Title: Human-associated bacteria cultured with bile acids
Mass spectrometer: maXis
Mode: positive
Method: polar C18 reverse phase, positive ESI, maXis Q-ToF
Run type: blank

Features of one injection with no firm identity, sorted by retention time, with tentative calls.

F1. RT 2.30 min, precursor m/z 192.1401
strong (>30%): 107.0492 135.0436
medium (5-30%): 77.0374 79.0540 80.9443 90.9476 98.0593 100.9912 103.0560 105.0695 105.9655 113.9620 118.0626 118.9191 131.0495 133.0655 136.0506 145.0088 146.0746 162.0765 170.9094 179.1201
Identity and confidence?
Precursor loses C3H9N to 133.0655.

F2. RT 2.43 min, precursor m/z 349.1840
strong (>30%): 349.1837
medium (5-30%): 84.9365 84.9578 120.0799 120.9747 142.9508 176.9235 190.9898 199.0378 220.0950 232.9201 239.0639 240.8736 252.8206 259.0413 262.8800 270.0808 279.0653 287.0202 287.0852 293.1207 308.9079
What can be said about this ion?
Tentative composition C18H23F2N4O+. A better scan would help confirm this.

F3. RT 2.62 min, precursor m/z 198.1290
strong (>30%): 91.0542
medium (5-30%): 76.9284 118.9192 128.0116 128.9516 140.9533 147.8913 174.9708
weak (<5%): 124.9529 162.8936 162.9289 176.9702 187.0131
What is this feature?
The ion is C14H16N+. A better scan would help confirm this.
Peaks:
91.0542 C7H7+ (loss of C7H9N)

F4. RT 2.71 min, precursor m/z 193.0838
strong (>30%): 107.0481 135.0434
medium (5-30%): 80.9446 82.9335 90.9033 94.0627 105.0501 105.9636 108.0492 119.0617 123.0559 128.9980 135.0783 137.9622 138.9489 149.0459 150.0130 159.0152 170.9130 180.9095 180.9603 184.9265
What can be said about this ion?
Unknown.

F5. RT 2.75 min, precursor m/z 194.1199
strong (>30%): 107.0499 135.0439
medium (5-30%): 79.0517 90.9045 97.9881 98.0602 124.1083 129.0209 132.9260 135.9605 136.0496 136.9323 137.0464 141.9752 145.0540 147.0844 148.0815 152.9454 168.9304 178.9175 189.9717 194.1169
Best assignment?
Small ions: 107.0499 C7H7O+.

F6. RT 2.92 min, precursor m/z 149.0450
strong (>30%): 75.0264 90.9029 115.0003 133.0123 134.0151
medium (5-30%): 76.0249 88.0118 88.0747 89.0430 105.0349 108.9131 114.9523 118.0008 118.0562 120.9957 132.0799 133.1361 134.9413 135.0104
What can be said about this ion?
The ion is C5H9O5+. A better scan would help confirm this. Much of the strong signal is not assigned to this ion.

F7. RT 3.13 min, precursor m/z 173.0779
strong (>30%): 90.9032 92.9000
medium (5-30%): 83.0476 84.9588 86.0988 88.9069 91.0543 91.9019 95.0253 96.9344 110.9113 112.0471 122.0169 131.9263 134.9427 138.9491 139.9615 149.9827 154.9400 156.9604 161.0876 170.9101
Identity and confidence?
Tentative composition C6H14NaO4+. This spectrum alone may not be enough to confirm it. Much of the strong signal is not assigned to this ion.

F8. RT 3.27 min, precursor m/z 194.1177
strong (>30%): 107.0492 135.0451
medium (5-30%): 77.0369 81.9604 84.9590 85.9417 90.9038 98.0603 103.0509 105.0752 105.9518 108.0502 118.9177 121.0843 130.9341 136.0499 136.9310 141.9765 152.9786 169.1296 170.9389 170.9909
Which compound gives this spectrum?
The ion is C11H16NO2+. A better scan would help confirm this.

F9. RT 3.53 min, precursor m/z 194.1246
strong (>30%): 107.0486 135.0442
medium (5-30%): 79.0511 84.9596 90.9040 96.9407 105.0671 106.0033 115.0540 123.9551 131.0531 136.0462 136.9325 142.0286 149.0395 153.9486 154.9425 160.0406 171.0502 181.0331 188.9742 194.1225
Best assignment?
Tentative composition C12H17O2+. What was isolated is the M+1 isotope of that ion.

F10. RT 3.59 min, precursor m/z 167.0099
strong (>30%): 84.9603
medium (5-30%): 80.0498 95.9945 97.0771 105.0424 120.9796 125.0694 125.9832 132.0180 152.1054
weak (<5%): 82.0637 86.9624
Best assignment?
Reads as calcium adduct ion (CaC3H8N2O2Na+). A better scan would help confirm this.

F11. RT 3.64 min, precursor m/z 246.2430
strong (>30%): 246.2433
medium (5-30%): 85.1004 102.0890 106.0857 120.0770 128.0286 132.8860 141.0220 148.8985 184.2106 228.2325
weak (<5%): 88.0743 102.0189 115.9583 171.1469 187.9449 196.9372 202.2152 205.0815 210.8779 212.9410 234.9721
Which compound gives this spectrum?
The ion is C14H32NO2+.

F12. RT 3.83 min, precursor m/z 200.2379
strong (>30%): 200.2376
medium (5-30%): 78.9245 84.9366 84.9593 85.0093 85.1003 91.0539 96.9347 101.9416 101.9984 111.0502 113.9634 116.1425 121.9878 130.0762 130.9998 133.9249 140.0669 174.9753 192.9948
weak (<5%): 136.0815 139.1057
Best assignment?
Tentative composition C13H30N+.

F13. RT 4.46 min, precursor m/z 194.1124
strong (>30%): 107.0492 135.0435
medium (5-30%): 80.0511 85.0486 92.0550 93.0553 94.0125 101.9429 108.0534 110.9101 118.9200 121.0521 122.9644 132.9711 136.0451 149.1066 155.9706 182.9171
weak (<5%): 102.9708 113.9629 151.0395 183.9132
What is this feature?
Small ions: 93.0553 C3H9O3+.

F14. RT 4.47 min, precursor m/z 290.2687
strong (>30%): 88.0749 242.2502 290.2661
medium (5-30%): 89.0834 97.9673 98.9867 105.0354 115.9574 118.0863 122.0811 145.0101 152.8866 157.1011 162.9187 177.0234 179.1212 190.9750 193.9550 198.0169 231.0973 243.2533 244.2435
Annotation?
Small ions: 122.0811 C4H12NO3+, 118.0863 C5H12NO2+, 88.0749 C4H10NO+.

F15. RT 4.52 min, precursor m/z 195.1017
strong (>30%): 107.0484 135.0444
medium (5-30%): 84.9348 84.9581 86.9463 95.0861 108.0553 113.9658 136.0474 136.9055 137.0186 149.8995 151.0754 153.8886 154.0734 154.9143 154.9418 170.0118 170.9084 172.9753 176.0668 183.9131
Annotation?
Likely formula C11H14O3 ([M+H]+, ion C11H15O3+).
Peaks:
95.0861 C7H11+ (loss of C4H4O3)
107.0484 C7H7O+ (loss of C4H8O2)
135.0444 C8H7O2+ (loss of C3H8O)
151.0754 C9H11O2+ (loss of C2H4O)

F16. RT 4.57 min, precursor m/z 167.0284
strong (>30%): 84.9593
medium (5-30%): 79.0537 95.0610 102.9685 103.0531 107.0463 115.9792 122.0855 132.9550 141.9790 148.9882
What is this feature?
Small ions: 95.0610 C5H7N2+, 79.0537 C6H7+.

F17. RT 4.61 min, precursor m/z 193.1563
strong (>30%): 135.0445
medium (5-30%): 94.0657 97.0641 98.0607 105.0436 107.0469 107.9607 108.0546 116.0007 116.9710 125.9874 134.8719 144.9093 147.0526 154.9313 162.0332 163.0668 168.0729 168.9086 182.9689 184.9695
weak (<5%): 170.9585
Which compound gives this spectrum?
Unassigned.

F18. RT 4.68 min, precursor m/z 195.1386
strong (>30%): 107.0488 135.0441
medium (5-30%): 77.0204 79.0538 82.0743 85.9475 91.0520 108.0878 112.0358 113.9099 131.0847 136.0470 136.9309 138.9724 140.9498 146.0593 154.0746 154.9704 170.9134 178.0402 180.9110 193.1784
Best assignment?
Tentative composition C12H19O2+. A better scan would help confirm this. Much of the strong signal is not assigned to this ion.

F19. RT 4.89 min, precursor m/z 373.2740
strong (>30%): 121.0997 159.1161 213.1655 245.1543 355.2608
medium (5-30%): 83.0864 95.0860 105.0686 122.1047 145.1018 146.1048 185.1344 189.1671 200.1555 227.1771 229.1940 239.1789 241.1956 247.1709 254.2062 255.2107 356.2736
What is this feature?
The ion is C24H37O3+.

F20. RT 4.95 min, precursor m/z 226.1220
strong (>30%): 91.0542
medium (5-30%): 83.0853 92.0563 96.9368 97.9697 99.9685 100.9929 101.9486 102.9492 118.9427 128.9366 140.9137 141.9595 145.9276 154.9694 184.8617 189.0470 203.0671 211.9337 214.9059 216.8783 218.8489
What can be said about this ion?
Tentative composition C15H16NO+.
Peaks:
83.0853 C6H11+ (loss of C9H5NO)
91.0542 C7H7+ (loss of C8H9NO)

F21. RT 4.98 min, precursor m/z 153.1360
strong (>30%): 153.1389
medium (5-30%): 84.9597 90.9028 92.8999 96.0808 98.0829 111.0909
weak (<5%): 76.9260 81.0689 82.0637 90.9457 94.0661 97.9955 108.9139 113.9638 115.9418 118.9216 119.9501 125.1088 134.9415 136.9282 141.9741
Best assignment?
Small ions: 111.0909 C6H11N2+.

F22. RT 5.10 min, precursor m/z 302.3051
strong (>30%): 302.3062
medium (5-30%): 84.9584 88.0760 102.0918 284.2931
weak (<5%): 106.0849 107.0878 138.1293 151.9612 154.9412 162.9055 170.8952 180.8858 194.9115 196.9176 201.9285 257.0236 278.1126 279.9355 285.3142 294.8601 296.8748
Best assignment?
The ion is C18H40NO2+.
